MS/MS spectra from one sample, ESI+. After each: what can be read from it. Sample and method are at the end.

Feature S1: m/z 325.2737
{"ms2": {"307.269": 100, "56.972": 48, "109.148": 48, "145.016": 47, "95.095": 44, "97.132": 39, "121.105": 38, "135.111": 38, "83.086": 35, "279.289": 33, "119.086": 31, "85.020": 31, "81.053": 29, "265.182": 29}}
Ion formula probably C20H37O3+. Some main peaks are unassigned, so the spectrum may be mixed. RT 13.9 min.

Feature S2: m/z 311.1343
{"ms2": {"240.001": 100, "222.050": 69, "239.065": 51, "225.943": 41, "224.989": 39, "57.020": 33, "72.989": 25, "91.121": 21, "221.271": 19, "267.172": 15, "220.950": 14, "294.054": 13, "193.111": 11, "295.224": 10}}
Reads as siloxane background ion. A better scan would help confirm this. RT 14.0 min.

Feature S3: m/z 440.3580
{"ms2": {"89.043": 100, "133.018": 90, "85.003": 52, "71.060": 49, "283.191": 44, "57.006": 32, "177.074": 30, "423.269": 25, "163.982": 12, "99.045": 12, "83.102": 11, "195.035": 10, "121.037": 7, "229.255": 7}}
Composition C22H50NO7+; not identified further. A better scan would help confirm this. Some main peaks are unassigned, so the spectrum may be mixed. RT 14.0 min.

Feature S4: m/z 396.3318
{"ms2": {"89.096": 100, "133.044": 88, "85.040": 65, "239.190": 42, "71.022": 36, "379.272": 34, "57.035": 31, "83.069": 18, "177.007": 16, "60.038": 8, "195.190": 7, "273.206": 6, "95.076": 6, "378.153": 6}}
Composition C20H46NO6+; not identified further. A better scan would help confirm this. Some main peaks are unassigned, so the spectrum may be mixed. RT 14.0 min.

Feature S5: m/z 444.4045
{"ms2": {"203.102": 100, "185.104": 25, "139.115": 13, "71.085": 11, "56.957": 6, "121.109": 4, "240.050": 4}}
Composition C26H54NO4+; not identified further. A better scan would help confirm this. Some main peaks are unassigned, so the spectrum may be mixed. RT 13.9 min.

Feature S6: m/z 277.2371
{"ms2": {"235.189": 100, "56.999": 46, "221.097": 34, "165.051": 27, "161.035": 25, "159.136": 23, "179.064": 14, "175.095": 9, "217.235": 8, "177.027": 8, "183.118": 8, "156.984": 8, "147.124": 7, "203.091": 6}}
Mass differences fit C3H6 to 235.189. No confident formula. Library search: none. RT 14.0 min.

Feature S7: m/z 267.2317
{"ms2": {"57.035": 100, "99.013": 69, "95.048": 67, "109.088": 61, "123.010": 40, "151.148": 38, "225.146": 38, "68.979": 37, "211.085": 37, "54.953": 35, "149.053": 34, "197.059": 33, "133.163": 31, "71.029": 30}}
Ion formula probably C17H31O2+. Some main peaks are unassigned, so the spectrum may be mixed. RT 14.0 min.

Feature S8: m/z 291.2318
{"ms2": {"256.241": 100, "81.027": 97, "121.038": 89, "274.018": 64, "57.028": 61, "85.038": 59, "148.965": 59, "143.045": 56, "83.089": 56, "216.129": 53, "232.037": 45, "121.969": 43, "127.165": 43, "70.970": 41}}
Ion formula probably C19H31O2+. Some main peaks are unassigned, so the spectrum may be mixed. RT 13.9 min.

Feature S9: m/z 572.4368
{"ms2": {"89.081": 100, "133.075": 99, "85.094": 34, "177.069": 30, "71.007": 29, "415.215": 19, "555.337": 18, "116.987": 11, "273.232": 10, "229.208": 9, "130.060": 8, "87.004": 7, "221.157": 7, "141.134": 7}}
Composition C28H62NO10+; not identified further. A better scan would help confirm this. Some main peaks are unassigned, so the spectrum may be mixed. RT 14.0 min.

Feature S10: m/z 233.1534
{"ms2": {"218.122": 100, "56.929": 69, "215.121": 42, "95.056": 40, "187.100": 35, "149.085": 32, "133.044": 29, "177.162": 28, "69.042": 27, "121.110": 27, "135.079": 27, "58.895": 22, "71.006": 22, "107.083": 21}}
No confident formula. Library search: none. RT 14.0 min.

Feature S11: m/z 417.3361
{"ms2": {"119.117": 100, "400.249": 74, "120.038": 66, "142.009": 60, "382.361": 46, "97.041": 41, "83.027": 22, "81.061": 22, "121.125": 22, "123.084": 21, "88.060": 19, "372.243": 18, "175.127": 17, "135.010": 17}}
Ion formula probably C27H45O3+. Some main peaks are unassigned, so the spectrum may be mixed. RT 14.0 min.

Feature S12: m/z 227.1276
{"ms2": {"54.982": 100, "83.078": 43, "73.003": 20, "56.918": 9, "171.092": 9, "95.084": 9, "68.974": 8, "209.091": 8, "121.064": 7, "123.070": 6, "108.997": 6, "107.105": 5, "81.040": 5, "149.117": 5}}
Composition C12H19O4+; not identified further. A better scan would help confirm this. Some main peaks are unassigned, so the spectrum may be mixed. RT 14.0 min.

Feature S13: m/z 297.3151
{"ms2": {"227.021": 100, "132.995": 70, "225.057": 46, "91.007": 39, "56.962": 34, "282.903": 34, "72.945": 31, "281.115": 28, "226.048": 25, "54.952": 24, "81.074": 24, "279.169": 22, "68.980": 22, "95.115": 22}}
No confident formula. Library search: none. RT 13.9 min.

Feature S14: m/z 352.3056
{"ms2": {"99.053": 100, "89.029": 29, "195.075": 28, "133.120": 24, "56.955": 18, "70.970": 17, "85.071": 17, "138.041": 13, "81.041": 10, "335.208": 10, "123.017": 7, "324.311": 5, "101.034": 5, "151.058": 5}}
Composition C18H42NO5+; not identified further. A better scan would help confirm this. RT 14.0 min.

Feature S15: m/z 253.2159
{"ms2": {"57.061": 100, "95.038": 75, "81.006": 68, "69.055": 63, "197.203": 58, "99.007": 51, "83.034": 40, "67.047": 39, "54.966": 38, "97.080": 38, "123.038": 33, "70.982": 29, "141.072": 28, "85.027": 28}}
No confident formula. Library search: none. RT 14.0 min.

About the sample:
Species: Homo sapiens
MS platform: Orbitrap Eclipse
Material: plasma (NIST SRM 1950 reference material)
Method: MS/MS in quadrupole linear ion trap
Study: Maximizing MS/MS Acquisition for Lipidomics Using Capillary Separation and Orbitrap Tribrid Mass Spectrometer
